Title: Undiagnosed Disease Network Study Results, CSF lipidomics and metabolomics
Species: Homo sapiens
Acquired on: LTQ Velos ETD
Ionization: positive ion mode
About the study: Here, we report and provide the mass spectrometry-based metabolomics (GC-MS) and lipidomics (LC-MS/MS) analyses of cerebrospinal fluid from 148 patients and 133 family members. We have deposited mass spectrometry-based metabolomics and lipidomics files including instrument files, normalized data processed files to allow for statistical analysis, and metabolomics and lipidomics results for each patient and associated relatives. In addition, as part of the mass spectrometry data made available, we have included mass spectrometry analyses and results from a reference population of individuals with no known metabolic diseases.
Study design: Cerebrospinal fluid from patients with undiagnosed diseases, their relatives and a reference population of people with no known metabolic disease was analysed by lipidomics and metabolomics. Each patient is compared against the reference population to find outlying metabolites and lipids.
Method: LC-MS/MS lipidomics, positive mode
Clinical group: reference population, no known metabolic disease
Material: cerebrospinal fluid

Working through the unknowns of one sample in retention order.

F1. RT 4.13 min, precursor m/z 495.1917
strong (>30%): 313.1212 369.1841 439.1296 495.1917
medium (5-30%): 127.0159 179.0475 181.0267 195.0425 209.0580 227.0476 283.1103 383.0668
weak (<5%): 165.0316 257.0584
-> Mass differences fit C4H8 to 439.1296. Candidate ion formulas, none certain: C21H37O9P2+ (100% of fragment height). If right, neutral C21H36O9P2, [M+H]+. Assuming C21H37O9P2+: peaks explained: 439.1296 C17H29O9P2+, 369.1841 C19H30O5P+, 313.1212 C15H22O5P+. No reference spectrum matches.

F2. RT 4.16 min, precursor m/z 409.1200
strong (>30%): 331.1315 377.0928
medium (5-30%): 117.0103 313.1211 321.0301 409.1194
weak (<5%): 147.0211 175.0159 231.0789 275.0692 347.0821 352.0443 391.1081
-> Likely metal adduct ion.

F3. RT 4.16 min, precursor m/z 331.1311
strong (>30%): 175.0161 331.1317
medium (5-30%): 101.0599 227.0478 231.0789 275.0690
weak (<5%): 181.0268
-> Mass differences fit C4H8 to 275.0690. Fragment formulas: 275.0690 C11H16O6P+, 231.0789 C10H16O4P+, 227.0478 C10H12O4P+, 175.0161 C6H8O4P+, 101.0599 C5H9O2+. Ion formula probably C15H24O6P+.
Candidates for C15H23O6P [M+H]+, with the chance of each: CCCCOP(=O)(OCC1(CO)COC1)Oc1ccccc1 (in silico): 0.15; other: 0.85

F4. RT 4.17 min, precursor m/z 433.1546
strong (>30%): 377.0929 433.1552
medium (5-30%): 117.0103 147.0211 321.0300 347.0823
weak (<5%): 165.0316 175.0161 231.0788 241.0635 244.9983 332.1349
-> Mass differences fit C4H8 to 377.0929. Main product ions: 377.0929 C15H23O7P2+, 347.0823 C14H21O6P2+, 321.0300 C11H15O7P2+, 147.0211 C5H8O3P+. Ion formula probably C19H31O7P2+.
Candidates for C19H30O7P2 [M+H]+, with the chance of each: CC(C)(C)c1ccc(OP2(=O)OCC3(COP(=O)(O)C3)CO2)c(C(C)(C)C)c1 (in silico): 0.16; other: 0.84

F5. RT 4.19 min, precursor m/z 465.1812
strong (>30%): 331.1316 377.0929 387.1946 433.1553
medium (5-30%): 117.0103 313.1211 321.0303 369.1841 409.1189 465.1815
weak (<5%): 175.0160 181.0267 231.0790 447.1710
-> Mass differences fit CH4O to 433.1553, C4H8 to 409.1189. Candidate ion formulas, none certain: C20H35O8P2+ (100% of fragment height). If right, neutral C20H34O8P2, [M+H]+. Assuming C20H35O8P2+: peaks explained: 433.1553 C19H31O7P2+, 377.0929 C15H23O7P2+, 369.1841 C19H30O5P+. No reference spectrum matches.

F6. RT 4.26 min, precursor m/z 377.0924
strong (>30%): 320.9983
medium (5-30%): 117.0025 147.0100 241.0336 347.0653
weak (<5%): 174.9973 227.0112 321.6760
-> Likely calcium adduct ion: CaC17H21O7+. A better scan would help confirm this.

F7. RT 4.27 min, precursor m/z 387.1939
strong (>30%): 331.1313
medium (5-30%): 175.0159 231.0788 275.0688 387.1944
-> Mass differences fit C4H8 to 331.1313. Candidate ion formulas, none certain: C19H32O6P+ (100% of fragment height); C24H28NaO3+ (100% of fragment height). Assuming C19H32O6P+: main product ions: 331.1313 C15H24O6P+, 275.0688 C11H16O6P+, 231.0788 C10H16O4P+, 175.0159 C6H8O4P+. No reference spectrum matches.

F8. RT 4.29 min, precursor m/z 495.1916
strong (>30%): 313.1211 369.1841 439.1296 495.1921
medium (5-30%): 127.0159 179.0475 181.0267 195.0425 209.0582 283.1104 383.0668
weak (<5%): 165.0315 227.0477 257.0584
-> Mass differences fit C4H8 to 439.1296. Candidate ion formulas, none certain: C21H37O9P2+ (100% of fragment height). If right, neutral C21H36O9P2, [M+H]+. Assuming C21H37O9P2+: assigned ions: 439.1296 C17H29O9P2+, 369.1841 C19H30O5P+, 313.1211 C15H22O5P+, 283.1104 C14H20O4P+, 195.0425 C6H12O5P+, 181.0267 C5H10O5P+. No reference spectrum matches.

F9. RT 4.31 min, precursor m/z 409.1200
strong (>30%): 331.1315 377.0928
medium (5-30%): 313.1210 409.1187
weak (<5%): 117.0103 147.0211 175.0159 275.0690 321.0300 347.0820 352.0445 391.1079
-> Likely metal adduct ion.

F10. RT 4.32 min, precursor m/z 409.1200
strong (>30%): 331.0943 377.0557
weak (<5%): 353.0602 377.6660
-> Likely metal adduct ion. A better scan would help confirm this.

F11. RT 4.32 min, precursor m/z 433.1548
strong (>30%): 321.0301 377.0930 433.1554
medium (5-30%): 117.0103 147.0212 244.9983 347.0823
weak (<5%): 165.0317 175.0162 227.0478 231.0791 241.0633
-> Mass differences fit C4H8 to 377.0930. Main product ions: 377.0930 C15H23O7P2+, 321.0301 C11H15O7P2+, 147.0212 C5H8O3P+. Ion formula probably C19H31O7P2+.
Candidates for C19H30O7P2 [M+H]+, with the chance of each: CC(C)(C)c1ccc(OP2(=O)OCC3(COP(=O)(O)C3)CO2)c(C(C)(C)C)c1 (in silico): 0.16; other: 0.84

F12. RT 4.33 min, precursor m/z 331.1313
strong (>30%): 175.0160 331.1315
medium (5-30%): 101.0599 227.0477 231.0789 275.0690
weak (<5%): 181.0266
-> Mass differences fit C4H8 to 275.0690. Fragment formulas: 275.0690 C11H16O6P+, 231.0789 C10H16O4P+, 227.0477 C10H12O4P+, 175.0160 C6H8O4P+, 101.0599 C5H9O2+. Ion formula probably C15H24O6P+.
Candidates for C15H23O6P [M+H]+, with the chance of each: CCCCOP(=O)(OCC1(CO)COC1)Oc1ccccc1 (in silico): 0.15; other: 0.85

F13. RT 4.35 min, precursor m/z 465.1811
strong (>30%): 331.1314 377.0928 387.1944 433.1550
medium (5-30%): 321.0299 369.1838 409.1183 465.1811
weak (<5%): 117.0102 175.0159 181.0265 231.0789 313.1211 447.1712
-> Mass differences fit CH4O to 433.1550, C4H8 to 409.1183. Candidate ion formulas, none certain: C20H35O8P2+ (100% of fragment height). If right, neutral C20H34O8P2, [M+H]+. Assuming C20H35O8P2+: fragments: 433.1550 C19H31O7P2+, 377.0928 C15H23O7P2+. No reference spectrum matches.

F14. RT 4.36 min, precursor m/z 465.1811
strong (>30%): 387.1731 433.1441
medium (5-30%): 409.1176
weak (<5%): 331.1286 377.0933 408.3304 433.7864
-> Candidate ion formulas, none certain: C21H29N4O6S+ (86% of fragment height). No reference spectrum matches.

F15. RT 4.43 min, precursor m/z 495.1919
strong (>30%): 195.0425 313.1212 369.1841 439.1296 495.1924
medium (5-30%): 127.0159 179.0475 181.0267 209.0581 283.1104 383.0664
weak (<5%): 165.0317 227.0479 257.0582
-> Mass differences fit C4H8 to 439.1296. Candidate ion formulas, none certain: C21H37O9P2+ (100% of fragment height). If right, neutral C21H36O9P2, [M+H]+. Assuming C21H37O9P2+: fragment formulas: 439.1296 C17H29O9P2+, 369.1841 C19H30O5P+, 313.1212 C15H22O5P+, 195.0425 C6H12O5P+. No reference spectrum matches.

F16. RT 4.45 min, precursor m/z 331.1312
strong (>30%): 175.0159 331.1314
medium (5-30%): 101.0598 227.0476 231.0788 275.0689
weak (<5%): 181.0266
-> Mass differences fit C4H8 to 275.0689. Fragment formulas: 231.0788 C10H16O4P+, 175.0159 C6H8O4P+. Ion formula probably C15H24O6P+.
Candidates for C15H23O6P [M+H]+, with the chance of each: CCCCOP(=O)(OCC1(CO)COC1)Oc1ccccc1 (in silico): 0.15; other: 0.85

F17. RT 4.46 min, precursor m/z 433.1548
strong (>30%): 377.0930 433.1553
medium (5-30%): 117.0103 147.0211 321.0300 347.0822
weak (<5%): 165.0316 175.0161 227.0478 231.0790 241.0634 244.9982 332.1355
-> Mass differences fit C4H8 to 377.0930. Main product ions: 377.0930 C15H23O7P2+, 347.0822 C14H21O6P2+, 321.0300 C11H15O7P2+, 147.0211 C5H8O3P+. Ion formula probably C19H31O7P2+.
Candidates for C19H30O7P2 [M+H]+, with the chance of each: CC(C)(C)c1ccc(OP2(=O)OCC3(COP(=O)(O)C3)CO2)c(C(C)(C)C)c1 (in silico): 0.16; other: 0.84

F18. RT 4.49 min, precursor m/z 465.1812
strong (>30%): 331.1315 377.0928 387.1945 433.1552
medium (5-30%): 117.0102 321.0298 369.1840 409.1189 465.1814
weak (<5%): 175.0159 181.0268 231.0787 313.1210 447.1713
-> Mass differences fit CH4O to 433.1552, C4H8 to 409.1189. Candidate ion formulas, none certain: C20H35O8P2+ (100% of fragment height). If right, neutral C20H34O8P2, [M+H]+. Assuming C20H35O8P2+: assigned ions: 447.1713 C20H33O7P2+, 433.1552 C19H31O7P2+, 409.1189 C16H27O8P2+, 377.0928 C15H23O7P2+, 369.1840 C19H30O5P+, 321.0298 C11H15O7P2+. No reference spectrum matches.

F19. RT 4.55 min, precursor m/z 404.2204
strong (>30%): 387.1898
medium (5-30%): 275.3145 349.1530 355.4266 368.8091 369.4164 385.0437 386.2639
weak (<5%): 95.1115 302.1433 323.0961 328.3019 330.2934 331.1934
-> Ion formula probably C22H26N7O+. A better scan would help confirm this.

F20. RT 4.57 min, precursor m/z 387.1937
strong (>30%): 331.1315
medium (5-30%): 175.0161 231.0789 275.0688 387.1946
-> Mass differences fit C4H8 to 331.1315. Ion formula probably C22H23N6O+. Another ion of the same compound would help confirm this.

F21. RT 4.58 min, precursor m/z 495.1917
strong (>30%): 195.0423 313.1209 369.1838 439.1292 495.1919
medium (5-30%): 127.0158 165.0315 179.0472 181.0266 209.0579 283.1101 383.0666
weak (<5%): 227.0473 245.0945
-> Mass differences fit C4H8 to 439.1292. Candidate ion formulas, none certain: C21H37O9P2+ (100% of fragment height). If right, neutral C21H36O9P2, [M+H]+. Assuming C21H37O9P2+: peaks explained: 439.1292 C17H29O9P2+, 369.1838 C19H30O5P+, 195.0423 C6H12O5P+. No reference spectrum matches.

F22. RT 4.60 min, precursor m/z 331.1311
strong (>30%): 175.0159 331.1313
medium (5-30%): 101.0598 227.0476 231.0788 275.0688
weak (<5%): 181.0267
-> Mass differences fit C4H8 to 275.0688. Fragment formulas: 275.0688 C11H16O6P+, 231.0788 C10H16O4P+, 175.0159 C6H8O4P+. Ion formula probably C15H24O6P+.
Candidates for C15H23O6P [M+H]+, with the chance of each: CCCCOP(=O)(OCC1(CO)COC1)Oc1ccccc1 (in silico): 0.15; other: 0.85

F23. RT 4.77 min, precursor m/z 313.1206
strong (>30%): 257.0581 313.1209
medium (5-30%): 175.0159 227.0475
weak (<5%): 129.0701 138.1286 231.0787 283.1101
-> Mass differences fit C4H8 to 257.0581. Candidate ion formulas, none certain: C15H22O5P+ (90% of fragment height); C20H18NaO2+ (90% of fragment height). If right, neutral C15H21O5P, [M+H]+. Assuming C15H22O5P+: fragment formulas: 257.0581 C11H14O5P+, 227.0475 C10H12O4P+, 175.0159 C6H8O4P+. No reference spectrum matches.

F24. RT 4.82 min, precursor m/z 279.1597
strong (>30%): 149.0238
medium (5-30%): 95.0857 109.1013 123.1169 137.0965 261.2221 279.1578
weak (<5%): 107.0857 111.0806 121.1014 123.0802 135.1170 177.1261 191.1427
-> Main product ions: 149.0238 C8H5O3+, 137.0965 C9H13O+, 109.1013 C8H13+, 95.0857 C7H11+. Likely formula C16H22O4 ([M+H]+, ion C16H23O4+). Likely class: Benzene and substituted derivatives.
Candidates for C16H22O4 [M+H]+, with the chance of each: Dibutyl phthalate, CCCCOC(=O)c1ccccc1C(=O)OCCCC: 0.30; Diisobutyl phthalate, CC(C)COC(=O)c1ccccc1C(=O)OCC(C)C: 0.09; MEHP, CCCCC(CC)COC(=O)c1ccccc1C(=O)O: 0.07; Octyl hydrogen phthalate, CCCCCCCCOC(=O)c1ccccc1C(=O)O: 0.06; other: 0.48

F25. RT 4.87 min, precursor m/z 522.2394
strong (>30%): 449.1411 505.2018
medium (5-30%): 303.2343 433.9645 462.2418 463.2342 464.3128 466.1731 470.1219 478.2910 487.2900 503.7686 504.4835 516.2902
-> Ion formula probably C32H32N3O4+. A better scan would help confirm this.

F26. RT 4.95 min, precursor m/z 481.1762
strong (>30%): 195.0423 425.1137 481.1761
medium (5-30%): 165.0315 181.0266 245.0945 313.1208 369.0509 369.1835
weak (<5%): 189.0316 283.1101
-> Mass differences fit C4H8 to 425.1137. Candidate ion formulas, none certain: C20H35O9P2+ (100% of fragment height); C25H31NaO6P+ (100% of fragment height). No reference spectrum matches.

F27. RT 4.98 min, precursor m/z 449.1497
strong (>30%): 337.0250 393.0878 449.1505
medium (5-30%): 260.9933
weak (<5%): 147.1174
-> Mass differences fit C4H8 to 393.0878. Candidate ion formulas, none certain: C19H31O8P2+ (100% of fragment height); C24H27NaO5P+ (100% of fragment height). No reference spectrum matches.

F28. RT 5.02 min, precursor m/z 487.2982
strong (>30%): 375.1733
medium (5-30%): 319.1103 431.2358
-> Mass differences fit C4H8 to 431.2358. Peaks explained: 431.2358 C25H36O4P+, 375.1733 C21H28O4P+, 319.1103 C17H20O4P+. Tentatively CC(C)(C)c1cc2c(c(C(C)(C)C)c1)OP(=O)(O)Oc1c(cc(C(C)(C)C)cc1C(C)(C)C)C2 (C29H43O4P, [M+H]+). Likely class: Organic phosphoric acids and derivatives.
Candidates for C29H43O4P [M+H]+, with the chance of each: CC(C)(C)c1cc2c(c(C(C)(C)C)c1)OP(=O)(O)Oc1c(cc(C(C)(C)C)cc1C(C)(C)C)C2: 0.54; CC(C)(C)c1ccc2c(C(C)(C)C)c1Cc1c(C(C)(C)C)ccc(c1C(C)(C)C)OP(=O)(O)O2: 0.04; COP1(=O)Oc2c(cc(C(C)(C)C)cc2C(C)(C)C)-c2cc(C(C)(C)C)cc(C(C)(C)C)c2O1: 0.04; CC(C)(C)c1cc2c(c(C(C)(C)C)c1)Cc1c(cc(C(C)(C)C)cc1C(C)(C)C)OP(=O)(O)O2: 0.04; other: 0.34

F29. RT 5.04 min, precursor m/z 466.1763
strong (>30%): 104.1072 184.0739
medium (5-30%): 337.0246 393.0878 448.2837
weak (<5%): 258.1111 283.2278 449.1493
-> Fragments with one fitting formula: 104.1072 C5H14NO+. Commonly read as 104.1072 (choline), though other structures fit. Candidate ion formulas, none certain: C19H34NO8P2+ (91% of fragment height). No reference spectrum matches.
